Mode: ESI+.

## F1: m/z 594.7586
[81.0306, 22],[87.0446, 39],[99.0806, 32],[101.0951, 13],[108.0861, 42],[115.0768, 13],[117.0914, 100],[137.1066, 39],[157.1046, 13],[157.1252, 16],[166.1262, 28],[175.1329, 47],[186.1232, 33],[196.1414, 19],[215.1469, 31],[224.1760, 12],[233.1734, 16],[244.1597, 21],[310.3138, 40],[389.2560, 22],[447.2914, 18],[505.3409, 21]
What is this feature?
Small ions: 137.1066 C8H13N2+, 117.0914 C6H13O2+, 99.0806 C6H11O+, 87.0446 C4H7O2+. Retention time: 9.3 min.

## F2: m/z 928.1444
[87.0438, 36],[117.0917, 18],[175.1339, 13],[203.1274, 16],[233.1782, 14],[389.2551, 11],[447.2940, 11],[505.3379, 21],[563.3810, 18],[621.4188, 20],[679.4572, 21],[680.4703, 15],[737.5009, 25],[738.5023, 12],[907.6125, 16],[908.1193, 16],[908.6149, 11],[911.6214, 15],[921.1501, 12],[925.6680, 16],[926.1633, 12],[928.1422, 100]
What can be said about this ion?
Small ions: 117.0917 C6H13O2+, 87.0438 C4H7O2+. Retention time: 9.7 min.

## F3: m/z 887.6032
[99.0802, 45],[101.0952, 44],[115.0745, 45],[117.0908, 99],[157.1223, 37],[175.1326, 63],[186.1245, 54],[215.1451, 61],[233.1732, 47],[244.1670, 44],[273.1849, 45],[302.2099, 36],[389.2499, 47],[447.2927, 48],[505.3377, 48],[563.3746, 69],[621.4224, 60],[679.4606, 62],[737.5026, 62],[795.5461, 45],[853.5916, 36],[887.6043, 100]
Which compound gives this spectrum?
Small ions: 157.1223 C9H17O2+. Retention time: 9.4 min.

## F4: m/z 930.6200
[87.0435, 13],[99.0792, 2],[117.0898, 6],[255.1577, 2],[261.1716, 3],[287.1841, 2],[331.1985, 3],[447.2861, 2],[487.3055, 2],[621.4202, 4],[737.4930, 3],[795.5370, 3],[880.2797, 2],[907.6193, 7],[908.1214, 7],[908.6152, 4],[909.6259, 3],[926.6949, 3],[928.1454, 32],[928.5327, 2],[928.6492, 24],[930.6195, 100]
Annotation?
Small ions: 87.0435 C4H7O2+. Retention time: 9.7 min.

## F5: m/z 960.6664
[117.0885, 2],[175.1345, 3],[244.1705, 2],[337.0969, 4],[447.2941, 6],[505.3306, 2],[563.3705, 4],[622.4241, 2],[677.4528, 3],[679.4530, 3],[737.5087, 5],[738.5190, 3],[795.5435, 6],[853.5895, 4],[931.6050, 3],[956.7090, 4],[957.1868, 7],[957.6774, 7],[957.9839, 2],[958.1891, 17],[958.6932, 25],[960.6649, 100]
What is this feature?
Not annotated. Retention time: 9.7 min.

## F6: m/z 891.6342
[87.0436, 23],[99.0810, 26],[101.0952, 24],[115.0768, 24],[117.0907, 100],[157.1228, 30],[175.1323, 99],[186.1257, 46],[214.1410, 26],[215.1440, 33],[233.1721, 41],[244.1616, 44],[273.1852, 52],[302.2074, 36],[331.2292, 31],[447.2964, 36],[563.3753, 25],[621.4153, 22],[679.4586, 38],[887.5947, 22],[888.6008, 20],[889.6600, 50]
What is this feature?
Small ions: 157.1228 C9H17O2+, 99.0810 C6H11O+, 87.0436 C4H7O2+. Retention time: 9.3 min.

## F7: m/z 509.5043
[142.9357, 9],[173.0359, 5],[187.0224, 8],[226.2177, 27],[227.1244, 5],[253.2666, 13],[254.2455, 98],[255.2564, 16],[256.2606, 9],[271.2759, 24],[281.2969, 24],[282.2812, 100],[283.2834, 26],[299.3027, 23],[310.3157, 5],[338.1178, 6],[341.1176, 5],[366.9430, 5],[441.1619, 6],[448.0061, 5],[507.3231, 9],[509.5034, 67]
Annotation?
Ion formula C32H65N2O2+; adduct and structure open. A better scan would help confirm this. Retention time: 9.7 min.

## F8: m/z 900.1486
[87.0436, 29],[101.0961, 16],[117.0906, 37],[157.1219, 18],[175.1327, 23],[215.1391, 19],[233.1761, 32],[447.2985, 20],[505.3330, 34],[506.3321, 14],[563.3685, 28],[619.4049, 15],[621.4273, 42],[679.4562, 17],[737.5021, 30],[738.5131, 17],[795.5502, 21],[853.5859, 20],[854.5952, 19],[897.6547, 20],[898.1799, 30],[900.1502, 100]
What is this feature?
Small ions: 101.0961 C6H13O+, 87.0436 C4H7O2+. Retention time: 9.3 min.

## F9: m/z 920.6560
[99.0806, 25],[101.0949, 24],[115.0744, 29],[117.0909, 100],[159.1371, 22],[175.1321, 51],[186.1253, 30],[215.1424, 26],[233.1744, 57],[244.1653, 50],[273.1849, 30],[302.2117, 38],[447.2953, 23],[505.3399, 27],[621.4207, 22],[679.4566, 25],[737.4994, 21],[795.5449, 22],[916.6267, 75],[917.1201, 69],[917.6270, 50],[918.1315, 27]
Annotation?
Small ions: 99.0806 C6H11O+. Retention time: 9.5 min.

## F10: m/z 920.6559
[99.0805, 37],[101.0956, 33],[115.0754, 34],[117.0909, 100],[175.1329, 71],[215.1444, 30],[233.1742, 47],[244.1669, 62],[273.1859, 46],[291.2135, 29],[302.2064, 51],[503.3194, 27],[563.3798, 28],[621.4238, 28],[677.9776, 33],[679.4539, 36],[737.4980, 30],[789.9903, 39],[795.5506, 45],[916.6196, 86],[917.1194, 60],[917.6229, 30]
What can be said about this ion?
Small ions: 115.0754 C6H11O2+, 99.0805 C6H11O+. Retention time: 9.5 min.

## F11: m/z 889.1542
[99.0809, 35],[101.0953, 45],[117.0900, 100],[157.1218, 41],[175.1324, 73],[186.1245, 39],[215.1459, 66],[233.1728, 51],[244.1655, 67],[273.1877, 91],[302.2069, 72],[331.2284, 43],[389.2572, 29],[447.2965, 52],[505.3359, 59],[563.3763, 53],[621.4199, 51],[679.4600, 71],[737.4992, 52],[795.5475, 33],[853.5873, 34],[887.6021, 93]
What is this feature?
Small ions: 99.0809 C6H11O+. Retention time: 9.4 min.

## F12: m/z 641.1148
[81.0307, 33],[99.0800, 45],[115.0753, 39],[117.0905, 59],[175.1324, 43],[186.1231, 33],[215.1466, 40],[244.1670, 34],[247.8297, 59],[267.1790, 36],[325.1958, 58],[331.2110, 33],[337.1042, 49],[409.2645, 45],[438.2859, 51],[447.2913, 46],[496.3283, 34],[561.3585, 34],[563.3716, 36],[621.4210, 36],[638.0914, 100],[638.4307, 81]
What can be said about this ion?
Ion formula probably C30H25O16+. A better scan would help confirm this. Some main peaks are unassigned, so the spectrum may be mixed. Retention time: 9.7 min.

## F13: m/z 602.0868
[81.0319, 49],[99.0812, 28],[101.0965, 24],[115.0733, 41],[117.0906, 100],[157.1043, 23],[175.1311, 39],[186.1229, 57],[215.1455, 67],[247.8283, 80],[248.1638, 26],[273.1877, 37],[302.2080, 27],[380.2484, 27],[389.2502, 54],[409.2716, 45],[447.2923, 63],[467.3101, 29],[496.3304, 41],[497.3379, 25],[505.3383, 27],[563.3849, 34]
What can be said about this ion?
Small ions: 101.0965 C6H13O+, 99.0812 C6H11O+. Retention time: 9.3 min.

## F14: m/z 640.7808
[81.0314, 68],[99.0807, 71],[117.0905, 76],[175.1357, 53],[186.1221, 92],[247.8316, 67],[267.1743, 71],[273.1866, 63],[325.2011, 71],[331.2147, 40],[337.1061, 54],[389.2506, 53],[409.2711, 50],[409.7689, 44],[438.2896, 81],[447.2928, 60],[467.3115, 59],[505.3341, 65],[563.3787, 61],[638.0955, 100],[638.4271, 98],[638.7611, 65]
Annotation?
Small ions: 99.0807 C6H11O+. Retention time: 9.7 min.

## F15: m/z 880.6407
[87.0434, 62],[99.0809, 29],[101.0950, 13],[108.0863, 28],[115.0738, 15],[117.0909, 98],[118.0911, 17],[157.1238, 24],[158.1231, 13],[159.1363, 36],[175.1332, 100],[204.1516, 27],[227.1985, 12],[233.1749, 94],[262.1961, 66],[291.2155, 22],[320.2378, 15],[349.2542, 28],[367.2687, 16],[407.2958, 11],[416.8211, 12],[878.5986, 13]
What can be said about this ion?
Small ions: 117.0909 C6H13O2+, 99.0809 C6H11O+, 87.0434 C4H7O2+. Retention time: 9.3 min.

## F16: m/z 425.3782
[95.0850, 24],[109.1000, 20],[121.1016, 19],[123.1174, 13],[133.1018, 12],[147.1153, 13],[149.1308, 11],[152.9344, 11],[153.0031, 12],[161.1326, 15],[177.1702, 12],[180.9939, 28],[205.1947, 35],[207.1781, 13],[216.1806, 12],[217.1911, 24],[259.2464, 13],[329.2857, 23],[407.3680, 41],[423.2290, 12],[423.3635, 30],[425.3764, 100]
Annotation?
Ion formula C30H49O+; adduct and structure open. Retention time: 9.3 min.

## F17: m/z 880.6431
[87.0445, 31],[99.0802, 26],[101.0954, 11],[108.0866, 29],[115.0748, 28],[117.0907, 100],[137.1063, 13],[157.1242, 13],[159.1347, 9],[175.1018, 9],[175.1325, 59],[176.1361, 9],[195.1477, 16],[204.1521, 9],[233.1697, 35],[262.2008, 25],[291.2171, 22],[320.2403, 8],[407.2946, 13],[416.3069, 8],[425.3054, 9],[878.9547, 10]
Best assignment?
Small ions: 137.1063 C8H13N2+, 87.0445 C4H7O2+. Retention time: 9.3 min.

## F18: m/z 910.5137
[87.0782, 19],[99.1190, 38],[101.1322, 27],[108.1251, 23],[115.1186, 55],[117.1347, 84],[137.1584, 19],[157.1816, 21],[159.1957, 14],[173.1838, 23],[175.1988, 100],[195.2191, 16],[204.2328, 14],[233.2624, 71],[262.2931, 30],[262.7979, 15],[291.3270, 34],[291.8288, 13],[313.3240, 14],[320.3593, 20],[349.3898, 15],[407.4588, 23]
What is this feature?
Small ions: 101.1322 C7H17+. Retention time: 9.6 min.

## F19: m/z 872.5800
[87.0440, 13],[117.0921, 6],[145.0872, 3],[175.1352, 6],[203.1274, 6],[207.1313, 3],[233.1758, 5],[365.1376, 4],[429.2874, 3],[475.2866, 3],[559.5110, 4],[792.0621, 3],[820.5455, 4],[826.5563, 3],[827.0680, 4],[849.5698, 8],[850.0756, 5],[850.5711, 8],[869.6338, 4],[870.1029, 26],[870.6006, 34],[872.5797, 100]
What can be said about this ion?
Small ions: 87.0440 C4H7O2+. Retention time: 9.4 min.

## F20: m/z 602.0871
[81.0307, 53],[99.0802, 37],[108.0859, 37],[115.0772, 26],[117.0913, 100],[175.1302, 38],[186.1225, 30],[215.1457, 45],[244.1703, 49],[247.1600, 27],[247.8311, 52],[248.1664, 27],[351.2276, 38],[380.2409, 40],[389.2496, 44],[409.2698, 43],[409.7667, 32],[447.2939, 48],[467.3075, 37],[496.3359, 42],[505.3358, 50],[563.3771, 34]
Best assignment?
Small ions: 117.0913 C6H13O2+. Retention time: 9.3 min.

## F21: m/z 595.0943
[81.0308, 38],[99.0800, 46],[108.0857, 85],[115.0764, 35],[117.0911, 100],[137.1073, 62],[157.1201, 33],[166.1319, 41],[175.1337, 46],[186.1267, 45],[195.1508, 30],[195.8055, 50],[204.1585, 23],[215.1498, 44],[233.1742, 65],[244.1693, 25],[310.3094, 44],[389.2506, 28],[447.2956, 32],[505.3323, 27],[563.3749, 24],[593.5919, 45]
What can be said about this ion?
Small ions: 137.1073 C8H13N2+, 117.0911 C6H13O2+. Retention time: 9.4 min.

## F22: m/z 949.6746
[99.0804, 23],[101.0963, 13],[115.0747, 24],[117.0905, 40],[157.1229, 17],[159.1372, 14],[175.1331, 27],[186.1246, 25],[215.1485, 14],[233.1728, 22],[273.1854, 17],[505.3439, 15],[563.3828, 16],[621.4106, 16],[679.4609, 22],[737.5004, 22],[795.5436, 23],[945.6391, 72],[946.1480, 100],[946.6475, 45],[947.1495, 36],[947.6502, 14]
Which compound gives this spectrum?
Small ions: 157.1229 C9H17O2+, 101.0963 C6H13O+. Retention time: 9.7 min.

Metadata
Organism or sample type: Homo sapiens
Mass spectrometer: maXis
Preparation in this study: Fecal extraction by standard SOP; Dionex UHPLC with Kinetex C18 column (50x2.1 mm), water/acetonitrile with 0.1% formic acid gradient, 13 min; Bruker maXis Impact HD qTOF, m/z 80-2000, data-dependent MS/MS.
Material: feces
Data set: Danone fermentation study
Tags: fecal, fermentation, fermented foods
